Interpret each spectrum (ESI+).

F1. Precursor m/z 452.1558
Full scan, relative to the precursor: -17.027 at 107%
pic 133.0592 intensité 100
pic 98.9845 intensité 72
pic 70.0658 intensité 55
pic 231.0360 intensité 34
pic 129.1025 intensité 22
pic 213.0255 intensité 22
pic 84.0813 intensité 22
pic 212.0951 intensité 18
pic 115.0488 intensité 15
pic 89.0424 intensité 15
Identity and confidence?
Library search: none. Formula: undetermined. Fragments with one fitting formula: 129.1025 C6H13N2O+, 84.0813 C5H10N+, 70.0658 C4H8N+. Possible markers: 84.0813 (lysine or pipecolate immonium), 70.0658 (proline immonium). RT 686 s. Collision energy 35.

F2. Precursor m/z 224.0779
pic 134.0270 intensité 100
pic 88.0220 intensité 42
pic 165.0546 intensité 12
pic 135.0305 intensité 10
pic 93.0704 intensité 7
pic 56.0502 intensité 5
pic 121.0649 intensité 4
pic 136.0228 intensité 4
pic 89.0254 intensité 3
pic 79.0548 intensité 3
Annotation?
Likely Cystathionine, NC(CCSCC(N)C(=O)O)C(=O)O (C7H14N2O4S, [M+H]+). Class: Carboxylic acids and derivatives. What was isolated is the M+1 isotope of that ion. The spectrum may be mixed. RT 668 s. Collision energy 35.

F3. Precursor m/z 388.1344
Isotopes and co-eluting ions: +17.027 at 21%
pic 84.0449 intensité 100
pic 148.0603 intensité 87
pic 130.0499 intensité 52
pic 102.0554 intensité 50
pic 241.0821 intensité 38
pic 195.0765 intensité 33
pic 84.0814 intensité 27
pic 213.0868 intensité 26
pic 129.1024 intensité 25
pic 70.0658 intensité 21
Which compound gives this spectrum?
C15H22N3O9+; most likely C15H21N3O9 as [M+H]+. No structure assigned. RT 689 s. Collision energy 35.
Candidates, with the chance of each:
  O=C(O)CCC(NC(=O)C(CCC(=O)O)NC(=O)C1CCC(=O)N1)C(=O)O as [M+H]+ (in silico) (0.15)
  H-Glu-Glu-Glu-OH, NC(CCC(=O)O)C(=O)NC(CCC(=O)O)C(=O)NC(CCC(=O)O)C(=O)O as [M+H-H2O]+ (0.11)
  other (0.74)

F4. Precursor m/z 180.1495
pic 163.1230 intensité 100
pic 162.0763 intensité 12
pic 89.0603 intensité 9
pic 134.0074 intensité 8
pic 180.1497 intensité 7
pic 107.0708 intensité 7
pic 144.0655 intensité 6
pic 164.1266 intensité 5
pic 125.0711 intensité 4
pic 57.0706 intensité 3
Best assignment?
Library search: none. Candidate ion formulas, none certain: C10H18N3+ 0.60. If right, neutral C10H17N3, [M+H]+. Losses from the precursor: NH3 to 163.1230. Fragments with one fitting formula: 163.1230 C10H15N2+. The spectrum may be mixed. RT 681 s. Collision energy 35.

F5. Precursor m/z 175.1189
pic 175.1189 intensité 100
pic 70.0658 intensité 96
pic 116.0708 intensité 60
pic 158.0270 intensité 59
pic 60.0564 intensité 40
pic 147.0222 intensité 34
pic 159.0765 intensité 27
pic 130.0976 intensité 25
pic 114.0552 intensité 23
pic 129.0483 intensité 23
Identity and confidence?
Tentatively Arginine, NC(N)=NCCCC(N)C(=O)O or a related isomer (C6H14N4O2, [M+H]+). The spectrum may be mixed. RT 668 s. Collision energy 35.
Candidates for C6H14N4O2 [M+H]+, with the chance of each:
  Arginine, NC(N)=NCCCC(N)C(=O)O (0.28)
  other (0.72)

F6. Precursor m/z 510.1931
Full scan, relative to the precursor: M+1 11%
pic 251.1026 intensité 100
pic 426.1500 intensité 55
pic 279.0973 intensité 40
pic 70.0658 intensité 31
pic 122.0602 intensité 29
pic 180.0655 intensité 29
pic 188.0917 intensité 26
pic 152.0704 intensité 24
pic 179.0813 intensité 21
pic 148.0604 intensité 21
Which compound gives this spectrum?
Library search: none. Formula: undetermined. Fragments with one fitting formula: 122.0602 C7H8NO+, 70.0658 C4H8N+. Possible markers: 70.0658 (proline immonium). RT 713 s. Collision energy 35.

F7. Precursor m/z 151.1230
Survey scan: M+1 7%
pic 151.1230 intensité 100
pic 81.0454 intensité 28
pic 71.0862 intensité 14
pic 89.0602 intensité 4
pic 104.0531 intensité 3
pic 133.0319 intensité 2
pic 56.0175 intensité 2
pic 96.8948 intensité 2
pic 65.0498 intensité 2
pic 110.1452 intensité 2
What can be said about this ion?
The ion is C9H15N2+. This scan alone may not settle the call. RT 694 s. Collision energy 35.

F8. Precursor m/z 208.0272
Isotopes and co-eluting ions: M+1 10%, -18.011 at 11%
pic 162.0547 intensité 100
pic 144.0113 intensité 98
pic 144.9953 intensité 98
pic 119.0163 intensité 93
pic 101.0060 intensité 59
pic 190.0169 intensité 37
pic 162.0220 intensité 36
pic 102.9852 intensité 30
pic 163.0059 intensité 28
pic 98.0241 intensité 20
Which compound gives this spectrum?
C6H10NO5S+; most likely C6H9NO5S as [M+H]+. No structure assigned. RT 680 s. Collision energy 35.

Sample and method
Sample origin: Bacteroides thetaiotaomicron
Mass spectrometer: Thermo Q-Exactive HF
Run details: material: microbial cells; time: 24 h; method: HILIC-HRMS; treatment: 13C-labelled inulin tracer; strain: ATCC 29148; sample source: Bacteroides thetaiotaomicron cells
Project: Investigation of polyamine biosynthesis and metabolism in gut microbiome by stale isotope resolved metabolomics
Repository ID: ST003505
